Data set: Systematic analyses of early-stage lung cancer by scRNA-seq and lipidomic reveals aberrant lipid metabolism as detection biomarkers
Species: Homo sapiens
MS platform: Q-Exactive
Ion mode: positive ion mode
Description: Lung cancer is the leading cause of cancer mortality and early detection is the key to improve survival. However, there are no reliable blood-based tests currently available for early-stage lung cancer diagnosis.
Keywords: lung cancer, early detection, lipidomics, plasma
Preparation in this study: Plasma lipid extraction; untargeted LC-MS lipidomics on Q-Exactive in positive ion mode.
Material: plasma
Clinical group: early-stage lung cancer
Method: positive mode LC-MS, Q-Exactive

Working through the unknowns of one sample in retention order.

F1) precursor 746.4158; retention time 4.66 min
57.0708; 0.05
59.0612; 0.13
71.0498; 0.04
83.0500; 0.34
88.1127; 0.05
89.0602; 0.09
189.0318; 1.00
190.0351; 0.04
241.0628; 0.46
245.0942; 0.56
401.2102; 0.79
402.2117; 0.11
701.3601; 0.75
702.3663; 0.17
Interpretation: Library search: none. Formula: undetermined. Mass differences fit C2H7N to 701.3601. Small ions: 89.0602 C4H9O2+, 59.0612 C2H7N2+.

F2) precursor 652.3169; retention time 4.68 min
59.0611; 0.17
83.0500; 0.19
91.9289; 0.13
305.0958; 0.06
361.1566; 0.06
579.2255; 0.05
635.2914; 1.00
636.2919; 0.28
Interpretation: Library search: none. Formula candidates: C42H42N3O4+, score 0.21; C40H43N3NaO4+, score 0.08. Mass differences fit NH3 to 635.2914. Small ions: 59.0611 C2H7N2+.

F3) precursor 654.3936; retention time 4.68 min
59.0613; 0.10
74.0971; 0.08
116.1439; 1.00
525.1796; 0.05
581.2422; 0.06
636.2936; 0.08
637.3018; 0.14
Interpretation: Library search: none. Formula: undetermined. Small ions: 116.1439 C7H18N+, 74.0971 C4H12N+, 59.0613 C2H7N2+.

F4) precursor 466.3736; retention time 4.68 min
59.0500; 0.25 "C3H7O+"
59.0611; 0.17
67.0550; 0.04 "C5H7+"
71.0862; 0.13 "C5H11+"
73.0292; 0.12 "C3H5O2+"
81.0705; 0.04 "C6H9+"
85.1020; 0.05 "C6H13+"
88.1128; 0.13
89.0605; 0.36
91.9300; 0.05
109.1015; 0.04 "C8H13+"
117.0552; 1.00 "C5H9O3+"
133.0864; 0.22
267.1438; 0.28 "C11H23O7+ loss of C13H29N"
413.3434; 0.04
421.3530; 0.12 "C23H49O6+ loss of CH3NO"
425.2134; 0.07
431.3528; 0.07
466.3743; 0.06 "C24H52NO7+ precursor"
Interpretation: Tentatively CCCCCCCCCCCCCOCCOCCOCCOCCOCC(=O)OC or a related isomer (C24H48O7, [M+NH4]+). Class: Carboxylic acids and derivatives.
Ranked candidates for C24H48O7 [M+NH4]+: CCCCCCCCCCCCCOCCOCCOCCOCCOCC(=O)OC (57%); CCCCCCCCCCCCCOCCOCCOCCOCCOCCC(=O)O (18%); something else (25%)

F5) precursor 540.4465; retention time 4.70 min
57.0707; 0.05 "C4H9+"
59.0614; 0.24
73.0293; 0.11 "C3H5O2+"
88.1126; 0.07
89.0605; 1.00
103.0397; 0.27 "C4H7O3+"
107.0496; 0.08 "C7H7O+"
133.0864; 0.52
159.0811; 0.13 "C11H11O+"
160.0840; 0.05
177.1124; 0.12
315.1297; 0.10
327.2021; 0.88 "C14H31O8+"
328.2054; 0.10
Interpretation: Tentatively CCCCCCCCCCCCCCOCCOCCOCCOCCOCCOCCOCCO or a related isomer (C28H58O8, [M+NH4]+).
Ranked candidates for C28H58O8 [M+NH4]+: CCCCCCCCCCCCCCOCCOCCOCCOCCOCCOCCOCCO (58%); something else (42%)

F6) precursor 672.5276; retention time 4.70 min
57.0706; 0.22 "C4H9+"
59.0614; 0.48
69.0705; 0.04 "C5H9+"
71.0862; 0.22 "C5H11+"
73.0292; 0.26 "C3H5O2+"
73.0655; 0.07 "C4H9O+"
85.1020; 0.17 "C6H13+"
87.0447; 0.13 "C4H7O2+"
88.1128; 0.08
89.0606; 1.00 "C4H9O2+"
91.9300; 0.17
133.0867; 0.32 "C6H13O3+"
177.1126; 0.13 "C8H17O4+"
189.0301; 0.04
459.2787; 0.05
655.4985; 0.14 "C34H71O11+ loss of NH3"
656.5065; 0.05
672.5236; 0.25 "C34H74NO11+ precursor"
Interpretation: Tentative composition C34H74NO11+. This scan alone may not settle the call.
Ranked candidates for C34H70O11 [M+NH4]+: CCCCCCCCCCCCCCOCCOCCOCCOCCOCCOCCOCCOCCOCCOCCO (25%); CCCCCCCCOCCOCCOCCOCCOCCOCCOCCOCCOCCOCCOCCCCCC (9%); something else (66%)

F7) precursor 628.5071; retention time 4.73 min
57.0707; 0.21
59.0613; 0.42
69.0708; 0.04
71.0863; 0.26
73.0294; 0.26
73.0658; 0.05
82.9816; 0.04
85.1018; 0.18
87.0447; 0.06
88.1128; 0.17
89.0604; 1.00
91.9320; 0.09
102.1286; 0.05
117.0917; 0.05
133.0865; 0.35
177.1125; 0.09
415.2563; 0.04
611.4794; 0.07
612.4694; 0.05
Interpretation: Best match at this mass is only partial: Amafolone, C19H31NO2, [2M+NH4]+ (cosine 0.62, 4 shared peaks). Formula: undetermined. Small ions: 102.1286 C6H16N+, 89.0604 C4H9O2+, 88.1128 C5H14N+, 87.0447 C4H7O2+, 85.1018 C6H13+, 73.0294 C3H5O2+, 71.0863 C5H11+, 59.0613 C2H7N2+, 57.0707 C4H9+. Often a marker: 89.0604 (polyethylene glycol unit); isomers are possible.

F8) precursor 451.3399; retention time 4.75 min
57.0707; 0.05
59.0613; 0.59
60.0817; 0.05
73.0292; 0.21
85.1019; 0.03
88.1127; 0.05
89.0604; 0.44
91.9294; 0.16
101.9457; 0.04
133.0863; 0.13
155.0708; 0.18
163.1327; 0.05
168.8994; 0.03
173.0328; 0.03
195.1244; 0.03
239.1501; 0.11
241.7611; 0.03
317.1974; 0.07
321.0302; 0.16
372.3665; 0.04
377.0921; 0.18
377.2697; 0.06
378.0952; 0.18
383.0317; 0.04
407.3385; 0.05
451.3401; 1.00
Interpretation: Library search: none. Formula: undetermined. Small ions: 163.1327 C8H19O3+, 89.0604 C4H9O2+, 88.1127 C5H14N+, 85.1019 C6H13+, 73.0292 C3H5O2+, 60.0817 C3H10N+, 59.0613 C2H7N2+, 57.0707 C4H9+. Often a marker: 89.0604 (polyethylene glycol unit); isomers are possible.
